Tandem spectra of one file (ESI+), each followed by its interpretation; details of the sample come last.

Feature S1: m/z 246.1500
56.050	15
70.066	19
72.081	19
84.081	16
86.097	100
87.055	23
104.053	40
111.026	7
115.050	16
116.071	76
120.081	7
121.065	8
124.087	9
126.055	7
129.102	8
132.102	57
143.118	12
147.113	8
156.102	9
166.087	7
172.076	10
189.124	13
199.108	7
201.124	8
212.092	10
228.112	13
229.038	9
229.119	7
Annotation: Tentative composition C15H20NO2+. tR 47 s.
Peak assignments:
  172.076 C11H10NO+
  166.087 C9H12NO2+
  156.102 C8H14NO2+
  132.102 C6H14NO2+
  126.055 C6H8NO2+
  121.065 C8H9O+
  120.081 C8H10N+
  116.071 C5H10NO2+
  86.097 C5H12N+
  84.081 C5H10N+
  72.081 C4H10N+
  70.066 C4H8N+
  56.050 C3H6N+

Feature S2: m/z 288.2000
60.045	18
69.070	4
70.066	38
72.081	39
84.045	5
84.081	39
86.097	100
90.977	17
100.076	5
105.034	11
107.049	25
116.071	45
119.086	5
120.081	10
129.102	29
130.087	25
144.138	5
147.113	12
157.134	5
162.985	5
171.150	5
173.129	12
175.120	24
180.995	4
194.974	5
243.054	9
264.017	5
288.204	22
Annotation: Low-mass fragments fit 130.087 C6H12NO2+, 116.071 C5H10NO2+, 86.097 C5H12N+, 84.081 C5H10N+, 84.045 C4H6NO+, 72.081 C4H10N+, 70.066 C4H8N+, 60.045 C2H6NO+. Often a marker: 86.097 (leucine or isoleucine immonium), 84.081 (lysine or pipecolate immonium), 70.066 (proline immonium); isomers are possible. No formula scored well. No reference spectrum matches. tR 95 s.

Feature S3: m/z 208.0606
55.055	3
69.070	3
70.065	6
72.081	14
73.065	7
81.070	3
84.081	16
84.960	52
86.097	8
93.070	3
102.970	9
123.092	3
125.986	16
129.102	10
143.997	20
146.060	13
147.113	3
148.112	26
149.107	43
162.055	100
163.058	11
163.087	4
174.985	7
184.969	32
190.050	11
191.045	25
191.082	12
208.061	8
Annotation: Ion C10H10NO4+, likely [M+H]+ of C10H9NO4; structure open. Much of the strong signal is not assigned to this ion. tR 45 s.

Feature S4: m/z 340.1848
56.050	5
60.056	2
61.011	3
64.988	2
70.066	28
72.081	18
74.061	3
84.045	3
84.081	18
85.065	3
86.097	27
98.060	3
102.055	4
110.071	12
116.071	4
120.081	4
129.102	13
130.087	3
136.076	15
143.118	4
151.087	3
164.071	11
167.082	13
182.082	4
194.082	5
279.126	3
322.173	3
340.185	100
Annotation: Ion C14H27N3NaO5+, likely [M+Na]+ of C14H27N3O5; structure open. Another ion of the same compound would help confirm this. tR 88 s.
Peak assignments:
  340.185 C14H27N3NaO5+ (precursor)
  322.173 C14H25N3NaO4+
  182.082 C9H12NO3+
  167.082 C8H11N2O2+
  164.071 C9H10NO2+
  151.087 C8H11N2O+
  143.118 C7H15N2O+
  136.076 C8H10NO+
  130.087 C6H12NO2+
  129.102 C6H13N2O+
  120.081 C8H10N+
  116.071 C5H10NO2+
  110.071 C5H8N3+
  102.055 C4H8NO2+
  98.060 C5H8NO+
  86.097 C5H12N+
  85.065 C5H9O+
  84.081 C5H10N+
  84.045 C4H6NO+
  74.061 C3H8NO+
  72.081 C4H10N+
  70.066 C4H8N+
  64.988 HO4+
  56.050 C3H6N+

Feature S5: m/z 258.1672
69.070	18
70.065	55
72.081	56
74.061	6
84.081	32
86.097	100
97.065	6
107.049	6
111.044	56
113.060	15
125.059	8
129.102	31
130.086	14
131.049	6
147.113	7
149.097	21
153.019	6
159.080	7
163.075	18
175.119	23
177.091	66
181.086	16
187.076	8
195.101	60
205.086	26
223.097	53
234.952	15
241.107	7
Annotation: Low-mass fragments fit 86.097 C5H12N+, 74.061 C3H8NO+, 72.081 C4H10N+. Often a marker: 86.097 (leucine or isoleucine immonium); isomers are possible. No formula scored well. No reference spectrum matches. tR 89 s.

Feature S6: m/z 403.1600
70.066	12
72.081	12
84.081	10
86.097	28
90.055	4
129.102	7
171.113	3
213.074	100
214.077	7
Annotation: Low-mass fragments fit 86.097 C5H12N+, 84.081 C5H10N+, 72.081 C4H10N+, 70.066 C4H8N+. Often a marker: 86.097 (leucine or isoleucine immonium); isomers are possible. No formula scored well. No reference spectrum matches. tR 104 s.

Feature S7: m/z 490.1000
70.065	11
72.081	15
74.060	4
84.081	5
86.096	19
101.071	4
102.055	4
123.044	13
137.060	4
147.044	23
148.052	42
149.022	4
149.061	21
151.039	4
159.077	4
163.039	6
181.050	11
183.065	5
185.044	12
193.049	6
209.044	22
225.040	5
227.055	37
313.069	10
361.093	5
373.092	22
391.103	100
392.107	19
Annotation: Low-mass fragments fit 86.096 C5H12N+, 84.081 C5H10N+, 72.081 C4H10N+, 70.065 C4H8N+. Often a marker: 86.096 (leucine or isoleucine immonium); isomers are possible. Formula candidates: C22H20NO12+ 0.32. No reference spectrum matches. tR 94 s.

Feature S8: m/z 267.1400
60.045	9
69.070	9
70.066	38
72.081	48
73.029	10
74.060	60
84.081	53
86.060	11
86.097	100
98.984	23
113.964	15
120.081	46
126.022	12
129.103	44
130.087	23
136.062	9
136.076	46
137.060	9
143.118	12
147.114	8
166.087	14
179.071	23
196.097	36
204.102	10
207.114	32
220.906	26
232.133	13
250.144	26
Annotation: Low-mass fragments fit 73.029 C3H5O2+, 69.070 C5H9+, 60.045 C2H6NO+. No formula scored well. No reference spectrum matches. tR 84 s.

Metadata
Sample origin: Rattus norvegicus
Acquired on: Q Exactive
Sample: material: feces
Project: ONR RatStudy
Accession: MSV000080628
